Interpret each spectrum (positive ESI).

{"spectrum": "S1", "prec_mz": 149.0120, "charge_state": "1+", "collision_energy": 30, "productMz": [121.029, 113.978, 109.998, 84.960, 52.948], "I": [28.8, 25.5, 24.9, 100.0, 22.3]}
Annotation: Reads as inorganic or metal-containing ion. Observed at 11.0 min.

{"spectrum": "S2", "prec_mz": 528.1793, "charge_state": "1+", "collision_energy": 30, "productMz": [350.783, 346.009, 310.130, 309.128, 273.057, 263.122, 250.876, 218.050, 217.064, 187.853, 177.102, 175.063, 174.059, 161.046, 160.043, 148.077, 136.076, 128.054, 120.081, 114.038, 85.929], "I": [4.2, 4.8, 6.7, 73.2, 5.8, 26.1, 4.9, 5.9, 17.7, 4.2, 12.6, 6.1, 100.0, 4.3, 90.4, 6.4, 8.2, 19.1, 4.9, 4.5, 4.6], "ion": ["", "", "", "", "", "C14H19N2OS+", "", "C8H12NO4S+", "", "", "", "", "C7H12NO2S+", "", "C6H10NO2S+", "C9H10NO+", "C8H10NO+", "C6H10NS+", "C8H10N+", "C5H8NS+", ""]}
Annotation: C26H30N3O7S+; most likely C26H29N3O7S as [M+H]+. No structure assigned. Observed at 11.0 min.
Chance of each structure for C26H29N3O7S [M+H]+: CC1(C)SC(C(NC(=O)Cc2ccccc2)C(=O)O)N(C(=O)CNC(=O)Cc2ccccc2)C1C(=O)O, p=0.42; other, p=0.58

{"spectrum": "S3", "prec_mz": 159.1126, "charge_state": "1+", "collision_energy": 30, "productMz": [159.114, 114.055, 84.960, 72.938, 72.045, 70.029], "I": [27.7, 47.4, 6.3, 3.5, 100.0, 3.7], "ion": ["C7H15N2O2+ (precursor)", "C5H8NO2+ loss of C2H7N", "", "", "C3H6NO+ loss of C4H9NO", ""]}
Annotation: [M+H]+ of C7H14N2O2; best candidate, uncertain: N,N-dimethylmorpholine-4-carboxamide, CN(C)C(=O)N1CCOCC1. Observed at 11.0 min.
Chance of each structure for C7H14N2O2 [M+H]+: N,N-dimethylmorpholine-4-carboxamide, CN(C)C(=O)N1CCOCC1, p=0.55; other, p=0.45

{"spectrum": "S4", "prec_mz": 318.1905, "charge_state": "1+", "collision_energy": 30, "productMz": [271.091, 242.141, 223.136, 205.123, 196.171, 189.124, 169.087, 157.087, 155.108, 153.092, 135.116, 127.076, 125.097, 123.080, 113.060, 111.081, 107.087, 101.060, 99.045, 97.065, 91.054, 58.066], "I": [55.6, 38.4, 49.0, 35.3, 98.0, 34.7, 36.1, 41.9, 31.4, 36.5, 35.4, 38.5, 35.0, 53.0, 34.4, 31.7, 33.4, 58.8, 83.1, 100.0, 37.0, 56.3], "ion": ["", "", "", "C13H17O2+", "C12H22NO+", "", "C9H13O3+", "C8H13O3+", "C9H15O2+", "C9H13O2+", "", "C7H11O2+", "C8H13O+", "C8H11O+", "C6H9O2+", "C7H11O+", "C8H11+", "C5H9O2+", "C5H7O2+", "C6H9O+", "C7H7+", "C3H8N+"]}
Annotation: Best ion formula, uncertain: C15H28NO6+. Observed at 11.0 min.

{"spectrum": "S5", "prec_mz": 456.1256, "charge_state": "1+", "collision_energy": 30, "productMz": [335.105, 220.042, 217.064, 176.071, 160.043, 148.077, 122.027, 120.081, 116.071, 114.038], "I": [4.6, 8.7, 23.3, 38.2, 100.0, 10.1, 11.9, 7.7, 3.7, 7.9], "ion": ["", "", "", "C10H10NO2+", "C6H10NO2S+", "C9H10NO+", "C3H8NO2S+", "C8H10N+", "", "C5H8NS+"]}
Annotation: [M+H]+ of C19H25N3O6S2; a weak lead is benzylpenicilloyl-cysteine, CC1(C)SC(C(NC(=O)Cc2ccccc2)C(=O)NC(CS)C(=O)O)NC1C(=O)O or something close to it. Observed at 11.0 min.
Chance of each structure for C19H25N3O6S2 [M+H]+: benzylpenicilloyl-cysteine, CC1(C)SC(C(NC(=O)Cc2ccccc2)C(=O)NC(CS)C(=O)O)NC1C(=O)O, p=0.61; other, p=0.39

{"spectrum": "S6", "prec_mz": 360.2372, "charge_state": "1+", "collision_energy": 30, "productMz": [307.153, 167.107, 166.182, 155.106, 140.144, 137.096, 125.097, 123.080, 121.839, 121.101, 115.076, 113.060, 109.066, 101.060, 99.044, 97.065, 88.076, 85.029, 58.066, 57.071], "I": [24.9, 37.9, 27.3, 28.5, 31.0, 29.8, 26.6, 79.9, 24.2, 36.0, 63.8, 36.4, 33.2, 40.4, 52.6, 100.0, 64.3, 29.1, 34.7, 24.0], "ion": ["", "C10H15O2+", "", "", "C9H18N+", "C9H13O+", "C8H13O+", "C8H11O+", "", "C9H13+", "C6H11O2+", "C6H9O2+", "C7H9O+", "C5H9O2+", "C5H7O2+", "C6H9O+", "C4H10NO+", "C4H5O2+", "C3H8N+", "C4H9+"]}
Annotation: Best ion formula, uncertain: C18H34NO6+. Observed at 11.0 min.

{"spectrum": "S7", "prec_mz": 404.2633, "charge_state": "1+", "collision_energy": 30, "productMz": [222.078, 169.087, 163.075, 149.023, 141.091, 137.096, 123.080, 121.102, 115.075, 113.060, 111.081, 109.066, 101.060, 99.045, 97.065, 88.076, 84.907, 71.086, 58.066, 57.071], "I": [55.1, 47.9, 25.7, 43.8, 25.2, 38.5, 57.4, 25.1, 53.4, 45.9, 25.0, 42.9, 34.8, 56.8, 100.0, 30.2, 26.0, 53.8, 26.1, 39.2], "ion": ["C11H12NO4+", "C9H13O3+", "C10H11O2+", "C8H5O3+", "C8H13O2+", "C9H13O+", "C8H11O+", "C9H13+", "C6H11O2+", "C6H9O2+", "C7H11O+", "C7H9O+", "C5H9O2+", "C5H7O2+", "C6H9O+", "", "", "C5H11+", "", "C4H9+"]}
Annotation: Best ion formula, uncertain: C20H38NO7+. Observed at 11.0 min.

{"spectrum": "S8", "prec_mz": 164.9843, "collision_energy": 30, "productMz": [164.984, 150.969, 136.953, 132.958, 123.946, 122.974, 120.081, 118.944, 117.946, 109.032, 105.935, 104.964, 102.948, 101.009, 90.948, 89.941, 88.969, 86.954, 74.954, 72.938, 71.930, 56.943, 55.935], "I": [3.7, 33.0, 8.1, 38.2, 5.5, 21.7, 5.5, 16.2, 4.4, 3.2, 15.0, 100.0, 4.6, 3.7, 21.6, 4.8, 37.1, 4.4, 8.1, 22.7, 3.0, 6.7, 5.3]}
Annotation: Reads as inorganic or metal-containing ion. Observed at 11.0 min.

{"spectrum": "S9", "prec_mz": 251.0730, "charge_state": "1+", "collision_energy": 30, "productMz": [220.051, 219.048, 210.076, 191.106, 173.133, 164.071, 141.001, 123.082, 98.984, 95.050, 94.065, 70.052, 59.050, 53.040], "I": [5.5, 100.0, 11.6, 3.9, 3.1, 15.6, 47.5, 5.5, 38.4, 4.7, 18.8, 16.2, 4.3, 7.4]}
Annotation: Mass differences fit CH4O to 219.048. Observed at 11.0 min.

{"spectrum": "S10", "prec_mz": 388.2322, "charge_state": "1+", "collision_energy": 30, "productMz": [307.188, 281.069, 223.079, 197.033, 177.113, 169.087, 167.070, 133.086, 129.055, 127.076, 123.082, 115.076, 113.901, 113.060, 111.044, 109.065, 101.060, 99.081, 97.065, 89.060, 88.076, 87.044, 58.066, 57.002, 55.055], "I": [10.9, 9.6, 10.9, 9.6, 9.8, 16.4, 12.7, 68.8, 15.7, 27.9, 10.5, 29.6, 9.0, 23.2, 15.9, 17.7, 15.2, 13.6, 18.9, 100.0, 16.2, 9.5, 9.1, 8.3, 8.6], "ion": ["", "", "", "", "C8H17O4+", "C9H13O3+", "", "C6H13O3+", "C6H9O3+", "C7H11O2+", "C8H11O+", "C6H11O2+", "", "C6H9O2+", "C6H7O2+", "C7H9O+", "C5H9O2+", "C6H11O+", "C6H9O+", "C4H9O2+", "", "C4H7O2+", "", "", "C4H7+"]}
Annotation: C19H34NO7+; most likely C19H30O7 as [M+NH4]+. No structure assigned. Observed at 11.0 min.

{"spectrum": "S11", "prec_mz": 364.2319, "charge_state": "1+", "collision_energy": 30, "productMz": [345.686, 230.274, 152.057, 140.144, 123.080, 122.097, 120.856, 115.076, 113.060, 101.060, 99.044, 97.065, 88.965, 58.066], "I": [19.4, 19.9, 100.0, 49.6, 27.7, 48.8, 17.3, 36.8, 48.8, 47.7, 82.2, 68.7, 16.3, 55.0], "ion": ["", "", "", "C9H18N+", "C8H11O+", "C8H12N+", "", "C6H11O2+", "C6H9O2+", "C5H9O2+", "C5H7O2+", "C6H9O+", "", "C3H8N+"]}
Annotation: Best ion formula, uncertain: C17H34NO7+. Another ion of the same compound would help confirm this. Observed at 11.0 min.

{"spectrum": "S12", "prec_mz": 116.0707, "collision_energy": 30, "productMz": [116.071, 102.972, 99.045, 88.076, 85.066, 84.960, 84.045, 72.045, 71.086, 70.066, 61.029, 59.050, 57.071, 56.050], "I": [45.0, 4.0, 4.2, 39.6, 7.9, 94.4, 31.9, 23.6, 10.1, 100.0, 8.0, 4.4, 24.7, 15.2], "ion": ["C5H10NO2+ (precursor)", "", "C5H7O2+ loss of NH3", "C4H10NO+ loss of CO", "", "", "C4H6NO+ loss of CH4O", "C3H6NO+ loss of C2H4O", "", "C4H8N+ loss of CH2O2", "C2H5O2+ loss of C3H5N", "C3H7O+ loss of C2H3NO", "C4H9+ loss of CHNO2", "C3H6N+ loss of C2H4O2"]}
Annotation: C5H10NO2+; most likely C5H9NO2 as [M+H]+. No structure assigned. Observed at 11.0 min.

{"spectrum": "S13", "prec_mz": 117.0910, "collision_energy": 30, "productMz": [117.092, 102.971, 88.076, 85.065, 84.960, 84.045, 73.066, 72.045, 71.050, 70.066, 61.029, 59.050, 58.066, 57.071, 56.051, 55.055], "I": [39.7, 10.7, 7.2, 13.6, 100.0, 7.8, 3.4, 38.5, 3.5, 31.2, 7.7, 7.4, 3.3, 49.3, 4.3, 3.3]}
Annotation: Mass differences fit C2H4O2 to 57.071. By mass alone: 88.076 C4H10NO+, 85.065 C5H9O+. The spectrum may be mixed. Observed at 11.0 min.

{"spectrum": "S14", "prec_mz": 322.1853, "charge_state": "1+", "collision_energy": 30, "productMz": [123.080, 113.060, 111.081, 99.044, 97.065, 95.086, 94.918, 71.050, 69.034, 57.948, 57.034], "I": [52.5, 51.5, 100.0, 65.5, 73.5, 79.4, 48.2, 56.5, 63.4, 50.3, 83.4], "ion": ["C8H11O+", "C6H9O2+", "C7H11O+", "C5H7O2+", "C6H9O+", "C7H11+", "", "C4H7O+", "C4H5O+", "", "C3H5O+"]}
Annotation: Best ion formula, uncertain: C14H28NO7+. Observed at 11.0 min.
Chance of each structure for C14H24O7 [M+NH4]+: COC1OC(CO)C2OC(C)(C)OC2C1OC(=O)C(C)C, p=0.10; CC(CCC1CC1C(=O)O)OC1OC(C)C(O)C(O)C1O, p=0.04; other, p=0.86

{"spectrum": "S15", "prec_mz": 367.1315, "charge_state": "1+", "collision_energy": 30, "productMz": [335.108, 317.093, 234.058, 232.063, 220.042, 218.050, 217.063, 208.097, 203.081, 200.036, 176.071, 160.043, 116.071, 114.038, 91.055, 90.056, 70.066], "I": [10.1, 5.5, 6.5, 3.9, 18.8, 3.3, 44.8, 4.8, 4.3, 4.6, 6.4, 100.0, 9.6, 7.5, 6.9, 23.8, 6.5], "ion": ["", "", "", "", "", "", "", "C11H14NO3+ (*C(NC(=O)Cc1ccccc1)C(=O)OC)", "C11H11N2O2+", "", "C10H10NO2+", "C6H10NO2S+ (*C1NC(C(=O)O)C(C)(C)S1)", "C5H10NO2+", "C5H8NS+", "C7H7+ benzyl/tropylium", "C3H8NO2+", "C4H8N+"]}
Annotation: Likely COC(=O)C(NC(=O)Cc1ccccc1)C1NC(C(=O)O)C(C)(C)S1 (C17H22N2O5S, [M+H]+). Observed at 11.0 min.
Chance of each structure for C17H22N2O5S [M+H]+: COC(=O)C(NC(=O)Cc1ccccc1)C1NC(C(=O)O)C(C)(C)S1, p=0.72; other, p=0.28

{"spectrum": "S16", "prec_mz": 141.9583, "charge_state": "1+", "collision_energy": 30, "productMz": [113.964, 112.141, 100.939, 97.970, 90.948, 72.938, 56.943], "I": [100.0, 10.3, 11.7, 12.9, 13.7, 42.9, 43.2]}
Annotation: Reads as inorganic or metal-containing ion. Observed at 11.0 min.

{"spectrum": "S17", "prec_mz": 202.1797, "charge_state": "1+", "collision_energy": 30, "productMz": [202.182, 184.169, 167.144, 161.097, 157.122, 149.133, 139.113, 128.976, 125.097, 123.117, 121.101, 114.055, 111.118, 109.101, 107.086, 100.076, 99.081, 97.065, 95.086, 93.071, 85.102, 83.086, 81.071, 71.050, 69.071, 67.055, 57.071, 55.055], "I": [18.8, 22.5, 100.0, 11.0, 19.7, 84.3, 50.3, 9.8, 18.6, 52.0, 24.0, 18.8, 47.4, 21.7, 23.0, 8.2, 11.2, 26.3, 21.5, 17.5, 8.3, 46.4, 19.8, 13.5, 57.0, 12.8, 13.4, 8.6], "ion": ["C11H24NO2+ (precursor)", "C11H22NO+ loss of H2O", "C11H19O+ loss of H2O + NH3", "", "C9H17O2+ loss of C2H7N", "C11H17+ loss of 2 H2O + NH3", "C9H15O+ loss of C2H9NO", "", "C8H13O+ loss of C3H11NO", "C9H15+ loss of C2H9NO2", "C9H13+ loss of C2H11NO2", "", "C8H15+ loss of C3H9NO2", "C8H13+ loss of C3H11NO2", "C8H11+ loss of C3H13NO2", "C5H10NO+", "C6H11O+", "C6H9O+", "C7H11+", "C7H9+", "C6H13+", "C6H11+", "C6H9+", "C4H7O+", "C5H9+", "C5H7+", "C4H9+", "C4H7+"]}
Annotation: C11H24NO2+; most likely C11H23NO2 as [M+H]+. No structure assigned. Observed at 11.1 min.
Chance of each structure for C11H23NO2 [M+H]+: 11-hydroxyundecanamide, NC(=O)CCCCCCCCCCO, p=0.12; 3-hydroxyundecanamide, CCCCCCCCC(O)CC(N)=O, p=0.11; 11-aminoundecanoicacid, NCCCCCCCCCCC(=O)O, p=0.05; other, p=0.72

{"spectrum": "S18", "prec_mz": 236.0735, "charge_state": "1+", "collision_energy": 30, "productMz": [221.045, 220.051, 219.048, 191.143, 190.122, 179.106, 159.064, 141.000, 130.943, 128.082, 119.951, 111.044, 97.065, 87.100, 86.097, 57.071], "I": [3.4, 5.6, 100.0, 4.4, 4.3, 18.7, 5.2, 20.7, 3.8, 3.3, 3.5, 4.0, 3.1, 3.6, 37.2, 7.3], "ion": ["", "", "C12H11O2S+ loss of NH3", "", "", "", "", "C6H5O2S+ loss of C6H9N", "", "", "", "", "", "", "", "C4H9+"]}
Annotation: [M+NH4]+ of C12H10O2S; best candidate, uncertain: Diphenylsulfone, O=S(=O)(c1ccccc1)c1ccccc1. Observed at 11.1 min.
Chance of each structure for C12H10O2S [M+NH4]+: Diphenylsulfone, O=S(=O)(c1ccccc1)c1ccccc1, p=0.53; other, p=0.47

{"spectrum": "S19", "prec_mz": 243.1585, "charge_state": "1+", "collision_energy": 30, "productMz": [229.144, 225.151, 207.138, 193.123, 189.129, 179.106, 175.111, 171.117, 165.129, 161.133, 157.102, 147.117, 137.096, 133.101, 123.118, 121.101, 119.085, 113.060, 109.102, 105.070, 97.065, 95.086, 93.071, 83.086, 81.071, 74.097, 58.066, 57.071], "I": [100.0, 7.5, 18.6, 23.5, 7.8, 6.0, 20.4, 8.4, 41.0, 10.6, 6.9, 70.6, 5.5, 9.1, 13.0, 10.1, 6.0, 6.5, 5.8, 7.1, 6.9, 8.8, 5.1, 8.1, 14.1, 6.5, 5.4, 7.8], "ion": ["C12H21O4+ loss of CH2", "", "C13H19O2+ loss of 2 H2O", "C12H17O2+ loss of CH6O2", "", "", "", "C13H15+ loss of H8O4", "C11H17O+ loss of C2H6O3", "C12H17+ loss of CH6O4", "C12H13+ loss of CH10O4", "C11H15+ loss of C2H8O4", "C9H13O+", "C10H13+", "C9H15+", "C9H13+", "C9H11+", "C6H9O2+", "C8H13+", "C8H9+", "C6H9O+", "C7H11+", "C7H9+", "C6H11+", "C6H9+", "", "", "C4H9+"]}
Annotation: Tentatively the lipid FA 12:2;O2 methyl ester (C13H22O4, [M+H]+). Observed at 11.1 min.

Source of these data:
Organism or sample type: Homo sapiens
Mass spectrometer: Agilent 6545 QTOF
Genotype: KDM2B knockdown (shKDM2B)
Strain: MDA-MB-231
Extract: 80% methanol
Material: breast cancer cells
Sample: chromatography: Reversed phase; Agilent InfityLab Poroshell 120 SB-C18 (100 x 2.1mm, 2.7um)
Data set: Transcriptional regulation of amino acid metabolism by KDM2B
